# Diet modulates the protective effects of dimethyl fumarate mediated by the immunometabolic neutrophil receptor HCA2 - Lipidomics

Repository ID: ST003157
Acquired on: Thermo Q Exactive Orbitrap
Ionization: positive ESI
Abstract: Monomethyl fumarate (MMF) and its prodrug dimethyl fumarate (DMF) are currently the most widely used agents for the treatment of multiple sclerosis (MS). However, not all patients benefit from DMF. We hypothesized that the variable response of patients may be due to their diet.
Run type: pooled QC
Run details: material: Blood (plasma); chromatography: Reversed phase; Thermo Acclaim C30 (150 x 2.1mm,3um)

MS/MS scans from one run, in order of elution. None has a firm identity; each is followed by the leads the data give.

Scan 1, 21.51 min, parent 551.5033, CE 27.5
57.070:100 "C4H9+"
71.086:97 "C5H11+"
85.101:64 "C6H13+"
95.086:59 "C7H11+"
551.504:53 "C35H67O4+ precursor"
109.101:41 "C8H13+"
81.070:37 "C6H9+"
83.086:37 "C6H11+"
97.101:31 "C7H13+"
123.117:21 "C9H15+"
69.070:21 "C5H9+"
91.953:16
67.055:14 "C5H7+"
239.237:13 "C16H31O+"
137.133:13 "C10H17+"
57.034:11 "C3H5O+"
402.861:9
162.826:8
111.118:7 "C8H15+"
394.417:7
443.064:7
140.977:7
74.942:7
Identity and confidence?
Tentative composition C35H67O4+.

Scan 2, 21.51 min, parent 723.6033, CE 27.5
327.231:100
723.609:48 "C49H80NaO2+ precursor"
495.267:18
551.328:12
397.386:10 "C29H49+"
597.882:9
161.134:7 "C12H17+"
Best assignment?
Likely SE 29:1/20:4, CCC=CCC=CCC=CCC=CCCCCCCC(=O)OC1CCC2(C)C(=CCC3C2CCC2(C)C(C(C)CCC(CC)C(C)C)CCC32)C1 or a close isomer (C49H80O2, [M+Na]+).
Structure candidates for C49H80O2 [M+Na]+, most likely first: 72% SE 29:1/20:4, CCC=CCC=CCC=CCC=CCCCCCCC(=O)OC1CCC2(C)C(=CCC3C2CCC2(C)C(C(C)CCC(CC)C(C)C)CCC32)C1 | 28% something else

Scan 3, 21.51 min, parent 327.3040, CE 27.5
327.306:100 "C24H39+ precursor"
173.133:12 "C13H17+"
159.117:11 "C12H15+"
201.164:10 "C15H21+"
145.102:9 "C11H13+"
133.102:8 "C10H13+"
107.086:7 "C8H11+"
215.180:7 "C16H23+"
95.086:7 "C7H11+"
187.148:7 "C14H19+"
147.117:6 "C11H15+"
109.101:6 "C8H13+"
121.102:6 "C9H13+"
135.117:6 "C10H15+"
161.133:5 "C12H17+"
81.070:5 "C6H9+"
119.086:5 "C9H11+"
105.070:4 "C8H9+"
91.951:4
57.070:4 "C4H9+"
149.133:4 "C11H17+"
271.243:4 "C20H31+ loss of C4H8"
83.086:4 "C6H11+"
175.149:3 "C13H19+"
71.086:3 "C5H11+"
219.211:3 "C16H27+"
257.226:3 "C19H29+ loss of C5H10"
131.086:3 "C10H11+"
Annotation?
Tentative composition C24H39+.

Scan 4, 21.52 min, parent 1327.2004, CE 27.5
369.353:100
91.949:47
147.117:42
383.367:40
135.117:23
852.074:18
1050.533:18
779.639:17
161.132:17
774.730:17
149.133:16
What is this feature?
Small ions: 147.117 C11H15+, 135.117 C10H15+. No formula scored well. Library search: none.

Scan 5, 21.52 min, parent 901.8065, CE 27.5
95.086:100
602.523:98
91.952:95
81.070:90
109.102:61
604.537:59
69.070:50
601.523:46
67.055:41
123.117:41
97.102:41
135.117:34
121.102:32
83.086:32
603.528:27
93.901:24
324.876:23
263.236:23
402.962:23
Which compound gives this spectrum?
Ion formula C57H106NO6+; adduct and structure open. The selected precursor is its M+1 isotope peak.

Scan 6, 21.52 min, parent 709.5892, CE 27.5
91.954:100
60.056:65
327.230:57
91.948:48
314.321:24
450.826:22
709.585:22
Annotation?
Ion formula C48H78NaO2+; adduct and structure open. This ion alone may not settle the call. Much of the strong signal is not assigned to this ion.

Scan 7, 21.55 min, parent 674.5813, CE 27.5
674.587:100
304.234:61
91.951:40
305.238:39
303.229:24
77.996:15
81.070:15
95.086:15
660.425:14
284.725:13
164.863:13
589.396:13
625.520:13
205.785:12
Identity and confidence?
Small ions: 95.086 C7H11+, 81.070 C6H9+. No formula scored well. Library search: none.

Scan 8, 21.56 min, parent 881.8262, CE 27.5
91.953:100
95.086:92 "C7H11+"
580.533:65 "C36H70NO4+"
607.562:65
579.528:54
109.101:53 "C8H13+"
81.070:49 "C6H9+"
91.947:45
97.102:45 "C7H13+"
578.523:44
581.537:40
608.560:38 "C38H74NO4+"
69.070:35 "C5H9+"
71.086:34 "C5H11+"
111.117:34 "C8H15+"
264.837:31
85.102:30 "C6H13+"
582.543:30 "C36H72NO4+"
874.621:29
123.117:29 "C9H15+"
209.117:26 "C12H17O3+"
114.154:25
Best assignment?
Tentative composition C54H109N2O6+. This ion alone may not settle the call.

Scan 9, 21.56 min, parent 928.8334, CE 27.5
91.951:100
629.551:63 "C41H73O4+"
109.102:47 "C8H13+"
83.086:45 "C6H11+"
81.070:38 "C6H9+"
95.086:37 "C7H11+"
91.956:32
123.117:31 "C9H15+"
603.534:31 "C39H71O4+"
428.143:27
71.086:25 "C5H11+"
85.101:25 "C6H13+"
438.936:25
149.133:24 "C11H17+"
135.117:23 "C10H15+"
634.411:23
247.239:22
339.290:22 "C21H39O3+"
457.426:22 "C28H57O4+"
459.337:21
97.042:20
509.296:20
127.081:20
115.107:17
Annotation?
Tentative composition C59H110NO6+. Likely class: Glycerolipids.

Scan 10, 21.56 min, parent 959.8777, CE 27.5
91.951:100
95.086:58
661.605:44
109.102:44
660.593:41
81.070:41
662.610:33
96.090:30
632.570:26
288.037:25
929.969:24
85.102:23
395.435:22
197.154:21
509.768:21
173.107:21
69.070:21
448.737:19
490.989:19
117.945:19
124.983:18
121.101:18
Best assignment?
Small ions: 109.102 C8H13+, 95.086 C7H11+, 85.102 C6H13+, 81.070 C6H9+, 69.070 C5H9+. No formula scored well. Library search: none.

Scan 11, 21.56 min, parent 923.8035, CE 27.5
923.800:100 "C58H108NaO6+ precursor"
91.949:29
81.070:22 "C6H9+"
91.954:20
109.102:20 "C8H13+"
95.086:19 "C7H11+"
93.070:17 "C7H9+"
296.861:14
97.102:13 "C7H13+"
Best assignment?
Ion formula C58H108NaO6+; adduct and structure open. Likely class: Glycerolipids. This ion alone may not settle the call.

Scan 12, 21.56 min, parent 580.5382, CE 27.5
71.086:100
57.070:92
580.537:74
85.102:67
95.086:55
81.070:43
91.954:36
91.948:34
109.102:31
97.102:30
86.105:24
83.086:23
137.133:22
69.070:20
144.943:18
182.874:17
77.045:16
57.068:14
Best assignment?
Tentative composition C37H71O4+.

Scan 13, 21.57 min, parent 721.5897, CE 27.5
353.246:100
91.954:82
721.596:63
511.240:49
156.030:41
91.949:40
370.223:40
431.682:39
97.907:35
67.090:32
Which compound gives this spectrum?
Ion formula C49H78NaO2+; adduct and structure open. This ion alone may not settle the call. Much of the strong signal is not assigned to this ion.

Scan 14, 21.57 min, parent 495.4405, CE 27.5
57.070:100 "C4H9+"
495.439:97 "C31H59O4+ precursor"
95.086:94 "C7H11+"
71.086:90 "C5H11+"
109.102:65 "C8H13+"
85.102:63 "C6H13+"
91.952:46
83.086:42 "C6H11+"
81.070:29 "C6H9+"
123.118:28 "C9H15+"
91.947:21
233.045:20
67.055:20 "C5H7+"
390.984:20
97.102:19 "C7H13+"
158.941:18
69.070:17 "C5H9+"
Annotation?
Tentative composition C31H59O4+.

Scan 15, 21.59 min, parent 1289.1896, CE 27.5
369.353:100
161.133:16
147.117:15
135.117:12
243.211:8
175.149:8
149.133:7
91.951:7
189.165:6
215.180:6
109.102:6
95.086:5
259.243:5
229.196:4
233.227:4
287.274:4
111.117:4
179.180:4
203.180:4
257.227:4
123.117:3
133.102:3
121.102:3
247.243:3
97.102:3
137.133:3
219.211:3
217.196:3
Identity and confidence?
Small ions: 161.133 C12H17+, 149.133 C11H17+, 147.117 C11H15+, 135.117 C10H15+, 109.102 C8H13+, 95.086 C7H11+. No formula scored well. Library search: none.
